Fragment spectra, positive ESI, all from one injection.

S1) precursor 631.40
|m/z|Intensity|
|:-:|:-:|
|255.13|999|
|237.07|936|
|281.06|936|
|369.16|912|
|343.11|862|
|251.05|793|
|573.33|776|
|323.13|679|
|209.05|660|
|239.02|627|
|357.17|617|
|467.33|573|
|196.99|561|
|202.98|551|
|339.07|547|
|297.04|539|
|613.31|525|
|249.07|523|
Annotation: Best ion formula, uncertain: C40H55O6+. The call may need more than this one scan. Eluted at 31.2 min.

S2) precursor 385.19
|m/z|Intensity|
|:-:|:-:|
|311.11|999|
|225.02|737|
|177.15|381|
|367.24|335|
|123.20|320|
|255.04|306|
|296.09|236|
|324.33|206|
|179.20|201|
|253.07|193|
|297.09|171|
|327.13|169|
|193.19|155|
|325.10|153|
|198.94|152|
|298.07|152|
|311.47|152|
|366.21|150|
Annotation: Best ion formula, uncertain: C19H29O8+. The call may need more than this one scan. Eluted at 31.3 min.

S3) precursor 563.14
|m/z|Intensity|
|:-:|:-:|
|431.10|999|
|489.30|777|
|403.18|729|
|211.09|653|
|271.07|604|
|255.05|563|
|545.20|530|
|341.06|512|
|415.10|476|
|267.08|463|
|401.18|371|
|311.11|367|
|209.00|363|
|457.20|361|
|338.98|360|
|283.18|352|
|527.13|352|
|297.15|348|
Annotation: Best ion formula, uncertain: C24H28NaO14+. The call may need more than this one scan. Eluted at 33.0 min.

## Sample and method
Organism: Heteropterys umbellata
MS platform: Amazon SL (Bruker Daltonics amaZon series)
Method: LC-MS/MS positive ESI, C18, ion trap
Setting: Sao , Brazil
Extract: ethanol-water (4:1)
Material: leaves
Dataset: Heteropterys umbellata (Malpighiaceae) plant extracts
Repository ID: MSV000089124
